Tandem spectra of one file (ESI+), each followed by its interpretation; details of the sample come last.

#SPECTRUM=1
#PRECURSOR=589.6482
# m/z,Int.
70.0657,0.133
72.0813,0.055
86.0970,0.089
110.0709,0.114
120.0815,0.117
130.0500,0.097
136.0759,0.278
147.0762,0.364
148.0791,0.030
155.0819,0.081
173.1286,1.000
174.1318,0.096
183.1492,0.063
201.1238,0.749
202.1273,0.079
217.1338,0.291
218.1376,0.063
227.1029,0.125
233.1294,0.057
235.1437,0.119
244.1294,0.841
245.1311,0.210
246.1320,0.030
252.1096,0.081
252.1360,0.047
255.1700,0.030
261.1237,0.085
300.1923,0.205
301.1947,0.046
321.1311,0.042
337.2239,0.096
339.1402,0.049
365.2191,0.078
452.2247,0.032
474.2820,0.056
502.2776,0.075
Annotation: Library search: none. Formula: undetermined. By mass alone: 173.1286 C8H17N2O2+, 155.0819 C7H11N2O2+, 147.0762 C5H11N2O3+, 136.0759 C8H10NO+, 130.0500 C5H8NO3+, 120.0815 C8H10N+, 110.0709 C5H8N3+, 86.0970 C5H12N+, 72.0813 C4H10N+, 70.0657 C4H8N+. Observed at 4.6 min.

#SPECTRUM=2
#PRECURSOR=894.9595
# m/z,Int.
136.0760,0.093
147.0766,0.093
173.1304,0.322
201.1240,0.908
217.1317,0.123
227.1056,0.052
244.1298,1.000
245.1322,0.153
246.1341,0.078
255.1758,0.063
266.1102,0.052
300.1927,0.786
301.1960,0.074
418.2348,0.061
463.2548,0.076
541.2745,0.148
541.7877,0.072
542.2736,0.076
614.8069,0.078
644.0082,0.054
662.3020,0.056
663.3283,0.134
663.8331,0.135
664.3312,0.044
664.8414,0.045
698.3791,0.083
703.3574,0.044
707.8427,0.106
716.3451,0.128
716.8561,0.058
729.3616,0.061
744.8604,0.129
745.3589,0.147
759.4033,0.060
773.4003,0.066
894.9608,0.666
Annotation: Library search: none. Formula: undetermined. By mass alone: 147.0766 C5H11N2O3+, 136.0760 C8H10NO+. Observed at 4.6 min.

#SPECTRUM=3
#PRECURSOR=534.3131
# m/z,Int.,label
84.0811,0.025,
86.0993,0.092,
129.1365,0.030,
132.1043,0.054,
136.0753,0.031,
149.0996,0.025,
173.0984,0.025,
173.1290,1.000,C8H17N2O2+
174.1299,0.126,
187.1443,0.629,C9H19N2O2+
188.1497,0.054,
191.0735,0.025,
197.1299,0.083,
201.1243,0.608,C9H17N2O3+
202.1265,0.066,
215.1395,0.298,C10H19N2O3+
216.1431,0.059,
219.0824,0.025,
227.1400,0.025,
233.1499,0.109,C10H21N2O4+
240.1333,0.034,
248.1301,0.026,
256.1672,0.059,
257.1494,0.046,C12H21N2O4+
258.1455,0.093,C11H20N3O4+
273.1413,0.030,
284.1597,0.484,
285.1662,0.068,C10H25N2O7+
302.1707,0.356,C13H24N3O5+
303.1727,0.051,
316.1853,0.097,
334.1989,0.046,
369.2469,0.110,
370.2515,0.038,
397.2460,0.081,C19H33N4O5+ loss of C4H11NO4
516.2988,0.082,
Annotation: Best ion formula, uncertain: C23H44N5O9+. Estimated probability 0.70. Observed at 3.8 min.

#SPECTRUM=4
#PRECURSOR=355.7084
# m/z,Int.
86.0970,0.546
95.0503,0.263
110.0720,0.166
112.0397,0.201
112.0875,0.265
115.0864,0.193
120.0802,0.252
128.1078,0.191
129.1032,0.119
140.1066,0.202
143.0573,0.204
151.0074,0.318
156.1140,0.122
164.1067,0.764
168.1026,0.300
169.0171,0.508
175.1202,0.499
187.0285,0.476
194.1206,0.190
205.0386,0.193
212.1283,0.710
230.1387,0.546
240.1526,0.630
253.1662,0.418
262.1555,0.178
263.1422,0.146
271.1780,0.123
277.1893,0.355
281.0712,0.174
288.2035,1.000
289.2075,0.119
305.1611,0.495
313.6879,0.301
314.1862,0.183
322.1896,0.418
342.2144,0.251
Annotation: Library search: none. Formula: undetermined. By mass alone: 115.0864 C5H11N2O+, 112.0875 C5H10N3+, 112.0397 C5H6NO2+, 86.0970 C5H12N+. Observed at 4.0 min.

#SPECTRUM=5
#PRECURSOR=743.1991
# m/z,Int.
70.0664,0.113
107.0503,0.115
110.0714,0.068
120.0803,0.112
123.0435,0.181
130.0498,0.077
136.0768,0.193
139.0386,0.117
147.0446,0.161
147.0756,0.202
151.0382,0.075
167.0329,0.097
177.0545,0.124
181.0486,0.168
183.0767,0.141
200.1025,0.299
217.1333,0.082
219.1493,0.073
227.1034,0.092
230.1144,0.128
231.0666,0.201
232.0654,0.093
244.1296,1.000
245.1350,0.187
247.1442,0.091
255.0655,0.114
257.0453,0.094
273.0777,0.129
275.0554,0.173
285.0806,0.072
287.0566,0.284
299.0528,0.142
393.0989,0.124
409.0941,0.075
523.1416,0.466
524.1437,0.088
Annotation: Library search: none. Formula: undetermined. By mass alone: 130.0498 C5H8NO3+, 110.0714 C5H8N3+. Observed at 4.5 min.

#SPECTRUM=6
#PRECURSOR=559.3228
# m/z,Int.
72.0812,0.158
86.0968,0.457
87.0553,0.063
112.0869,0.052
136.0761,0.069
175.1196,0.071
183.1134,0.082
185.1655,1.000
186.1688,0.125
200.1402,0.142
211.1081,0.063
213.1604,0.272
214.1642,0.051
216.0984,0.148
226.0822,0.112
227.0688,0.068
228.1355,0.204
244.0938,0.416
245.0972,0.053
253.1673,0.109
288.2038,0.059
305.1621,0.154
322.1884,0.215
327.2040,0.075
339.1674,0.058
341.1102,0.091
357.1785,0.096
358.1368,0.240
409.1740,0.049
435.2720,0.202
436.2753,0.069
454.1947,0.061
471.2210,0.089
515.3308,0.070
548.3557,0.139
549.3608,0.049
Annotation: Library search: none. Formula: undetermined. By mass alone: 136.0761 C8H10NO+, 112.0869 C5H10N3+, 87.0553 C3H7N2O+, 86.0968 C5H12N+, 72.0812 C4H10N+. Observed at 4.5 min.

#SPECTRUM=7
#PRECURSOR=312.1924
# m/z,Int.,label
72.0805,0.048,C4H10N+
84.0808,0.176,C5H10N+
91.0548,0.237,C7H7+
101.1077,0.031,
102.0919,0.271,C5H12NO+
115.0376,0.047,
118.0858,0.064,C5H12NO2+ loss of C10H14N2O2
119.0507,0.212,
123.1158,0.114,
129.1024,0.587,C6H13N2O+ loss of C9H13NO3
130.1062,0.035,
136.0760,1.000,C8H10NO+ loss of C7H16N2O3
137.0802,0.041,
147.0444,0.066,C9H7O2+ loss of C6H19N3O2
151.0881,0.047,
173.1316,0.050,
179.1540,0.041,C11H19N2+ loss of C4H7NO4
185.1263,0.040,
201.1230,0.031,
225.1629,0.053,
230.1465,0.055,
236.1052,0.030,
242.1872,0.051,C12H24N3O2+ loss of C3H2O2
Annotation: Tentatively H-Tyr-Leu-OH, CC(C)CC(NC(=O)C(N)Cc1ccc(O)cc1)C(=O)O or a related isomer (C15H22N2O4, [M+NH4]+). Likely class: Carboxylic acids and derivatives. Estimated probability 0.59. Observed at 3.4 min.
Chance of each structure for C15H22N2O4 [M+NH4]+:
  H-Tyr-Ile-OH, CCC(C)C(NC(=O)C(N)Cc1ccc(O)cc1)C(=O)O 0.18
  H-Tyr-Leu-OH, CC(C)CC(NC(=O)C(N)Cc1ccc(O)cc1)C(=O)O 0.11
  something else 0.71

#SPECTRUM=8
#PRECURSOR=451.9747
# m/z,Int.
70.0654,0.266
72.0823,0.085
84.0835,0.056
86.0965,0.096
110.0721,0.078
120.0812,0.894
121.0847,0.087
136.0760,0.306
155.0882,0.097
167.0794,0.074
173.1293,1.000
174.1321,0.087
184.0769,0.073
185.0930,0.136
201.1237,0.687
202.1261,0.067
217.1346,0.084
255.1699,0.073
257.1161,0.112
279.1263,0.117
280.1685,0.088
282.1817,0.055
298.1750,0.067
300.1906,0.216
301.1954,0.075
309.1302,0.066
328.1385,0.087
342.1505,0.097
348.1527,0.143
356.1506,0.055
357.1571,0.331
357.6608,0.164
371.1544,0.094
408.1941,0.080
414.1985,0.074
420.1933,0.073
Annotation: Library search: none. Formula: undetermined. By mass alone: 173.1293 C8H17N2O2+, 136.0760 C8H10NO+, 120.0812 C8H10N+, 86.0965 C5H12N+, 70.0654 C4H8N+. Observed at 4.6 min.

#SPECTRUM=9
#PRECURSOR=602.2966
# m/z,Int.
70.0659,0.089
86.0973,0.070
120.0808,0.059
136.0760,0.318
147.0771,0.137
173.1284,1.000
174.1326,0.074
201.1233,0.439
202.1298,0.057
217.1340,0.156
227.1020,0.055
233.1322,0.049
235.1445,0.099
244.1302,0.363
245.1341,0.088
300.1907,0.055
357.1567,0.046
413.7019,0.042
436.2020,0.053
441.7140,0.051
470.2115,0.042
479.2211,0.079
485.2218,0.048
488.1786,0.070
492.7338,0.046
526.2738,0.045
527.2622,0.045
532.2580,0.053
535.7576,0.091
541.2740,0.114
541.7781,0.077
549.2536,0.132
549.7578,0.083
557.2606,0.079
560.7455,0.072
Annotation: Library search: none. Formula: undetermined. By mass alone: 147.0771 C5H11N2O3+, 136.0760 C8H10NO+, 120.0808 C8H10N+. Observed at 4.6 min.

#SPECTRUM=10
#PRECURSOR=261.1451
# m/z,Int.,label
84.0449,1.000,C4H6NO+ loss of C7H15NO4
84.0822,0.127,
85.0314,0.053,
86.0978,0.323,
87.1000,0.050,
102.0542,0.096,C4H8NO2+ loss of C7H13NO3
128.9401,0.053,
130.0512,0.051,
131.0018,0.073,
132.1021,0.468,C6H14NO2+ loss of C5H7NO3
152.1046,0.053,
197.1299,0.250,
243.1348,0.098,C11H19N2O4+ loss of H2O
Annotation: Best ion formula, uncertain: C11H21N2O5+. The call may need more than this one scan. Estimated probability 0.59. Observed at 1.1 min.
Chance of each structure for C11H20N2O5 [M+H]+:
  gamma-Glutamylleucine, CC(C)CC(NC(=O)CCC(N)C(=O)O)C(=O)O 0.12
  gamma-Glu-Ile, CCC(C)C(NC(=O)CCC(N)C(=O)O)C(=O)O 0.09
  something else 0.79

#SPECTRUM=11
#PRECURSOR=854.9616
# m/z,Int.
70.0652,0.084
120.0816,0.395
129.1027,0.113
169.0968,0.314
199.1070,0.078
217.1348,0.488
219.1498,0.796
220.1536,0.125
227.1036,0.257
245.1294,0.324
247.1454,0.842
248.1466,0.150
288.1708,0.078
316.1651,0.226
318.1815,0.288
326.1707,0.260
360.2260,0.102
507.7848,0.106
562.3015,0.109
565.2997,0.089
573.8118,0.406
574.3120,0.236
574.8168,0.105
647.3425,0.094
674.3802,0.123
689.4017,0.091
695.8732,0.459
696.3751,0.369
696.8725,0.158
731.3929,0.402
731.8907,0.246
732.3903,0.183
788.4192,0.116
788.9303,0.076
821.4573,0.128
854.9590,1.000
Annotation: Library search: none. Formula: undetermined. By mass alone: 129.1027 C6H13N2O+, 120.0816 C8H10N+, 70.0652 C4H8N+. Observed at 4.5 min.

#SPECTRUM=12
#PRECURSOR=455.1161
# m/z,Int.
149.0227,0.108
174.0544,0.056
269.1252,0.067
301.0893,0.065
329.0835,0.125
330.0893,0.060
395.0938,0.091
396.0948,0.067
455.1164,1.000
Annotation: Ion formula C18H24NaO12+; adduct and structure open. Observed at 3.5 min.

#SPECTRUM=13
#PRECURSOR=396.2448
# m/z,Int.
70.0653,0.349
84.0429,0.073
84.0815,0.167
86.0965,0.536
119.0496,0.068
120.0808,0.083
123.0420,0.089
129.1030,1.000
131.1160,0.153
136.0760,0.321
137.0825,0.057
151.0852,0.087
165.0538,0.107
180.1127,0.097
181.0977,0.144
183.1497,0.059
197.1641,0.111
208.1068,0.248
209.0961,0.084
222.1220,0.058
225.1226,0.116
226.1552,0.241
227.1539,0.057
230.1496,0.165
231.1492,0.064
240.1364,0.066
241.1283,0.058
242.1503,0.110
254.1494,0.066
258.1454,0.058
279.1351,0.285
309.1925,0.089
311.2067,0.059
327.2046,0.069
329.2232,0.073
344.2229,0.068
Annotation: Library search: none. Formula: undetermined. By mass alone: 137.0825 C6H9N4+, 136.0760 C8H10NO+, 129.1030 C6H13N2O+, 120.0808 C8H10N+, 86.0965 C5H12N+, 84.0815 C5H10N+, 70.0653 C4H8N+. Observed at 3.8 min.

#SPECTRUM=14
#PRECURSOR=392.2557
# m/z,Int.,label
86.0970,0.230,C5H12N+
103.0535,0.023,
120.0812,1.000,C8H10N+
121.0847,0.075,
132.1027,0.015,
136.0777,0.017,
233.1658,0.183,C14H21N2O+ loss of C7H13NO3
234.1686,0.024,
245.1855,0.027,
261.1595,0.012,
Annotation: Tentatively Phe-Leu-Ile, CCC(C)C(NC(=O)C(CC(C)C)NC(=O)C(N)Cc1ccccc1)C(=O)O or a related isomer (C21H33N3O4, [M+H]+). Likely class: Polypeptides. Estimated probability 0.53. Observed at 4.5 min.

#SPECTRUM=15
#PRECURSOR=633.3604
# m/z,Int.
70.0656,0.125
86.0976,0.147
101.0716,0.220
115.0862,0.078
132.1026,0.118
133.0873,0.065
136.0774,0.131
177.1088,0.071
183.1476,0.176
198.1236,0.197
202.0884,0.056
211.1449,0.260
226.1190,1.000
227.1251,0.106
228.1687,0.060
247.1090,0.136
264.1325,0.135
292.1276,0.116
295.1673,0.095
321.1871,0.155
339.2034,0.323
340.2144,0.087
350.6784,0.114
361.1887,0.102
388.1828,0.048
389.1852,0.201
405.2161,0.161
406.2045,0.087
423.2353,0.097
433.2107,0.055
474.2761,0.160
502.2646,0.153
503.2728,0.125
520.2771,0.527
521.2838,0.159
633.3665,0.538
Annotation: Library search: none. Formula: undetermined. By mass alone: 132.1026 C6H14NO2+, 101.0716 C4H9N2O+, 70.0656 C4H8N+. Observed at 4.2 min.

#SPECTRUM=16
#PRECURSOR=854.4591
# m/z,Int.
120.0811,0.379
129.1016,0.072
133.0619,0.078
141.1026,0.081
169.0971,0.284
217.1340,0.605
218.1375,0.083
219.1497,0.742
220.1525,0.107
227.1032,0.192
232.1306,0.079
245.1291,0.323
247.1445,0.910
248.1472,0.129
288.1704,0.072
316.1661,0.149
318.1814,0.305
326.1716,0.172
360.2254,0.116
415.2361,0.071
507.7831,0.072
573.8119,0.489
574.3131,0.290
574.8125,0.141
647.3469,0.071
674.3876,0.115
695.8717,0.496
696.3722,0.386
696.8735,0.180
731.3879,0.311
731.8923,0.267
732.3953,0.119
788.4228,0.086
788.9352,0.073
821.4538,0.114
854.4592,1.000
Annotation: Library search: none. Formula: undetermined. By mass alone: 169.0971 C8H13N2O2+, 141.1026 C7H13N2O+, 120.0811 C8H10N+. Observed at 4.5 min.

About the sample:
Source given for the study: food metagenome
MS platform: maXis
Preparation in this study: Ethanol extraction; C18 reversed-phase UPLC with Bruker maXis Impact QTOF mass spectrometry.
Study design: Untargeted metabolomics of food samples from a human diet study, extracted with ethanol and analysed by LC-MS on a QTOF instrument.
Method: C18 RP-UPLC, Bruker maXis Impact QTOF
Extract: ethanol
Material: food
Title: ONR - Human Diet - QTOF
Repository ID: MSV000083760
